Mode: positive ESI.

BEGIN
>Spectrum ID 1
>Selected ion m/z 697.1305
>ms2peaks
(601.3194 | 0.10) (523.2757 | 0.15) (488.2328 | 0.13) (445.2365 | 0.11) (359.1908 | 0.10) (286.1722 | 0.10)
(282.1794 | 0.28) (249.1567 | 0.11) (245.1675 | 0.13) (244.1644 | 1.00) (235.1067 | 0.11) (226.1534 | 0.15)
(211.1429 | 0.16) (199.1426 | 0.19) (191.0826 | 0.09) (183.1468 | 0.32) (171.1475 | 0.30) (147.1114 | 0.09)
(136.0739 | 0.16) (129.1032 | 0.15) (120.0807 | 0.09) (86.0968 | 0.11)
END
By mass alone: 120.0807 C8H10N+, 86.0968 C5H12N+. No formula scored well. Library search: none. It comes off at 4.6 min.

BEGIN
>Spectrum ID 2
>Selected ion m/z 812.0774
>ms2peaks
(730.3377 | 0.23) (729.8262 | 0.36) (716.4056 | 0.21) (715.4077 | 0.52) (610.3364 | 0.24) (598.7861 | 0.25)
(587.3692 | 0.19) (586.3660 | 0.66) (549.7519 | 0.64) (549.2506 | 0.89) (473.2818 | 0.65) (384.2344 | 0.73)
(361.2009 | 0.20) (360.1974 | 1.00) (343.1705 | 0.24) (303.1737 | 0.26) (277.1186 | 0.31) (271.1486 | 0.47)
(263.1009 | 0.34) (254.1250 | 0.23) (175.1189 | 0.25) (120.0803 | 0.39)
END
By mass alone: 120.0803 C8H10N+. Possible markers: 120.0803 (phenylalanine immonium). No formula scored well. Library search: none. It comes off at 4.5 min.

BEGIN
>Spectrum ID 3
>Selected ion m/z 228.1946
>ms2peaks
(210.1919 | 0.08) (210.0582 | 0.06) (200.0674 | 0.07) (199.1084 | 0.07) (194.1610 | 0.07) (171.0838 | 0.08)
(165.1606 | 0.12) (147.1151 | 0.08) (123.1160 | 0.16) [C9H15+] (121.1035 | 0.08) (113.9755 | 0.07) (110.1038 | 0.21)
(109.1006 | 0.48) [C8H13+] (107.0844 | 0.16) (105.0363 | 0.07) (97.1001 | 0.13) [C7H13+] (96.0888 | 0.15) (95.0859 | 1.00) [C7H11+]
(93.0701 | 0.24) [C7H9+] (91.0526 | 0.07) (83.0788 | 0.09) (83.0540 | 0.12)
END
Tentative composition C13H26NO2+. It comes off at 5.0 min.

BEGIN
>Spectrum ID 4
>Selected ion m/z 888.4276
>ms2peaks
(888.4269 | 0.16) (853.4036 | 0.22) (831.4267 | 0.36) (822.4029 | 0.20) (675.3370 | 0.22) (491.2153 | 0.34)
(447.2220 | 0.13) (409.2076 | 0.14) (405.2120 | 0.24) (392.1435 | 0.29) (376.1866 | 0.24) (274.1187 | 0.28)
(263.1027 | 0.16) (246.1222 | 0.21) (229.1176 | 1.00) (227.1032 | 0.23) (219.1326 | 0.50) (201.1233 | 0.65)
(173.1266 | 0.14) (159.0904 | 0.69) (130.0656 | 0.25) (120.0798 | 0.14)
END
By mass alone: 130.0656 C9H8N+, 120.0798 C8H10N+. Possible markers: 130.0656 (indole methylene). No formula scored well. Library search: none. It comes off at 4.8 min.

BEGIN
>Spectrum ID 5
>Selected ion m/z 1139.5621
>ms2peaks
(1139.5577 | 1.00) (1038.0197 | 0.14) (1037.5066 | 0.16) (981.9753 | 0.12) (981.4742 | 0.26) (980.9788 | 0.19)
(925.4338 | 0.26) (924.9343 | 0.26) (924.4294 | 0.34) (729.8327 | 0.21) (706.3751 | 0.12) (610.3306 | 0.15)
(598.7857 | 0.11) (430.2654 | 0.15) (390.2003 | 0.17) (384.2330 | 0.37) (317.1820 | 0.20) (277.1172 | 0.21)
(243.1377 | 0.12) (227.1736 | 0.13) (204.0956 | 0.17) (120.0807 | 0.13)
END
By mass alone: 120.0807 C8H10N+. Possible markers: 120.0807 (phenylalanine immonium). No formula scored well. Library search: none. It comes off at 4.7 min.

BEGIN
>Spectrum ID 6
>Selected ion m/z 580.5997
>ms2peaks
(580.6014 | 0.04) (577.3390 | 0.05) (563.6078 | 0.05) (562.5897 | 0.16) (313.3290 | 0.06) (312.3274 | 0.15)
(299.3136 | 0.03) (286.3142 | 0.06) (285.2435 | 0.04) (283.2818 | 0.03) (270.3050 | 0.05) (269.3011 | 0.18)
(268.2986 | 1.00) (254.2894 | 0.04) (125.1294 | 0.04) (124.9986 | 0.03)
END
Mass differences fit H2O to 562.5897. Formula candidates: C38H78NO2+ (36% of fragment height). If right, neutral C38H77NO2, [M+H]+. Under C38H78NO2+: main product ions: 562.5897 C38H76NO+, 268.2986 C18H38N+. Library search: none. It comes off at 10.9 min.

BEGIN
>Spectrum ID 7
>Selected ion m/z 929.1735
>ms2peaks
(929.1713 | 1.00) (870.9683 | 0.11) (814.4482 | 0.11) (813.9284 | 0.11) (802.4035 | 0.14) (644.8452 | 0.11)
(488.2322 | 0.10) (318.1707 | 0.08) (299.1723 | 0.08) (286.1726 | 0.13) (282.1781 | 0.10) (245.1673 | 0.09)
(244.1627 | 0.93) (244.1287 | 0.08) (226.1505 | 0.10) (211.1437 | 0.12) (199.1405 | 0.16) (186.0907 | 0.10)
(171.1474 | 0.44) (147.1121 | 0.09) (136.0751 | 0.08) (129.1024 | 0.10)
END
By mass alone: 147.1121 C6H15N2O2+, 129.1024 C6H13N2O+. No formula scored well. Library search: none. It comes off at 4.6 min.

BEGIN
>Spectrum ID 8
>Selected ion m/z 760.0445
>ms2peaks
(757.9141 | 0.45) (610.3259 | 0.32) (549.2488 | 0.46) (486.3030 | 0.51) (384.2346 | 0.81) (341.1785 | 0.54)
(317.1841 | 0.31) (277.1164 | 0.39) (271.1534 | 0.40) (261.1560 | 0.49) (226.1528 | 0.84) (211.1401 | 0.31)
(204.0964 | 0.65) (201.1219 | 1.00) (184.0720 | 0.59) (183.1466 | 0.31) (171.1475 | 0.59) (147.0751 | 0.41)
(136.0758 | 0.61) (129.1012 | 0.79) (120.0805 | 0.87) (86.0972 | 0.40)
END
By mass alone: 136.0758 C8H10NO+, 120.0805 C8H10N+. Possible markers: 136.0758 (tyrosine immonium), 120.0805 (phenylalanine immonium). No formula scored well. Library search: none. It comes off at 4.7 min.

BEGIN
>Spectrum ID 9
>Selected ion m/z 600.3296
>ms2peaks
(600.3303 | 0.18) [precursor] (582.3153 | 0.08) [C30H49NO8P+ loss of H2O] (545.2382 | 0.11) (514.6760 | 0.05) (455.7032 | 0.06) (411.0468 | 0.06)
(387.1895 | 0.06) (386.7050 | 0.06) (371.3093 | 0.05) (369.1347 | 0.06) (357.0444 | 0.06) (351.1573 | 0.05) [C15H28O7P+]
(276.1930 | 0.05) (225.8219 | 0.06) (201.1267 | 0.10) [C14H17O+] (185.0738 | 0.09) (184.0732 | 1.00) [C5H15NO4P+] (145.1062 | 0.08)
(131.1669 | 0.06) (125.0580 | 0.06) (104.1066 | 0.39) [C5H14NO+] (100.0861 | 0.07)
END
Tentative composition C30H51NO9P+. Class: Glycerophospholipids. It comes off at 5.4 min.

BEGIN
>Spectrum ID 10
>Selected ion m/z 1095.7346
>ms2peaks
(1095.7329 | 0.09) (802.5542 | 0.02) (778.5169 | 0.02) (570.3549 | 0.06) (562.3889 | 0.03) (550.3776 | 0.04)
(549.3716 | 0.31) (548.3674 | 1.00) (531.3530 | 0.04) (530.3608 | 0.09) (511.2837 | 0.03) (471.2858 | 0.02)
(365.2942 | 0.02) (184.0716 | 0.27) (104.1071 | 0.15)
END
The ion is C56H109N2O14P2+. This ion alone may not settle the call. Much of the strong signal is not assigned to this ion. It comes off at 6.9 min.

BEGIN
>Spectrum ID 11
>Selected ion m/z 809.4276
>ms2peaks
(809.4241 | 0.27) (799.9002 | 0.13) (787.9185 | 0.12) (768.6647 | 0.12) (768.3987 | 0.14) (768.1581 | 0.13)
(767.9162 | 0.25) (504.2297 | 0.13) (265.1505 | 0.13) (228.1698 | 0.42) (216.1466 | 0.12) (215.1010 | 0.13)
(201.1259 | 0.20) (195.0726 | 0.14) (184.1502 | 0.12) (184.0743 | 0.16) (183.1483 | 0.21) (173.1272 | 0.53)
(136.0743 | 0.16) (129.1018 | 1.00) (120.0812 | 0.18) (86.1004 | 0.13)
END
By mass alone: 120.0812 C8H10N+. Possible markers: 120.0812 (phenylalanine immonium). No formula scored well. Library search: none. It comes off at 4.7 min.

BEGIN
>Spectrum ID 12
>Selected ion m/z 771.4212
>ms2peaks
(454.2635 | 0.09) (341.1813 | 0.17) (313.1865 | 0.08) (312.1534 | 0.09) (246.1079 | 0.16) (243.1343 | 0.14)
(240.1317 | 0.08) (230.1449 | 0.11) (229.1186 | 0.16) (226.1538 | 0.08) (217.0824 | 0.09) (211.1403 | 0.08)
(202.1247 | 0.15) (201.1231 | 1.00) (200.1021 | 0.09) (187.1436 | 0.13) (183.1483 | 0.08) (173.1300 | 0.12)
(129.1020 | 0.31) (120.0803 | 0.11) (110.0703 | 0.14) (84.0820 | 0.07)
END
By mass alone: 129.1020 C6H13N2O+, 120.0803 C8H10N+. No formula scored well. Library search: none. It comes off at 4.9 min.

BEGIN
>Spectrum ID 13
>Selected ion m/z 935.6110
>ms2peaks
(935.6111 | 0.11) [precursor] (899.8849 | 0.09) (899.5586 | 0.08) (751.9702 | 0.07) (542.3220 | 0.13) (511.1889 | 0.08)
(490.2878 | 0.27) (469.3060 | 0.19) (468.3087 | 1.00) (450.2919 | 0.09) (431.2165 | 0.10) (283.0245 | 0.08)
(204.0856 | 0.14) [C8H14NO5+] (201.1285 | 0.07) (197.1331 | 0.10) (184.0731 | 0.36) [C5H15NO4P+] (168.0636 | 0.09) (138.0547 | 0.12) [C7H8NO2+]
(129.1017 | 0.19) [C6H13N2O+] (110.0717 | 0.09) (104.1071 | 0.26) [C5H14NO+] (86.1000 | 0.08)
END
A weak lead: LPC 14:0, C22H46NO7P, [2M+H]+. This ion alone may not settle the call. It comes off at 5.9 min.

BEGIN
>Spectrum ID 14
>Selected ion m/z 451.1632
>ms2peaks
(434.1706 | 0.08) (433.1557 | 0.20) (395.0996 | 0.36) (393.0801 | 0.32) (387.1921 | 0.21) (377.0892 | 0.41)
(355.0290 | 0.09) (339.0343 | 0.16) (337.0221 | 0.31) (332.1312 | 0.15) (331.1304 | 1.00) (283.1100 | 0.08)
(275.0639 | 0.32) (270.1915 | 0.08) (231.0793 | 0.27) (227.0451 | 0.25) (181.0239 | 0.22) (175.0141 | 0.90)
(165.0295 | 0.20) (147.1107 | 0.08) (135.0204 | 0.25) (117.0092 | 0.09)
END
Mass differences fit C4H8 to 395.0996. No formula scored well. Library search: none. It comes off at 5.2 min.

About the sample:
Organism or sample type: Mus musculus
Instrument: impact
Run details: material: caecum tissue; method: C18 RP-UHPLC, Bruker Maxis Impact, positive ESI; extract: methanol-water (1:1); health: colorectal cancer
Title: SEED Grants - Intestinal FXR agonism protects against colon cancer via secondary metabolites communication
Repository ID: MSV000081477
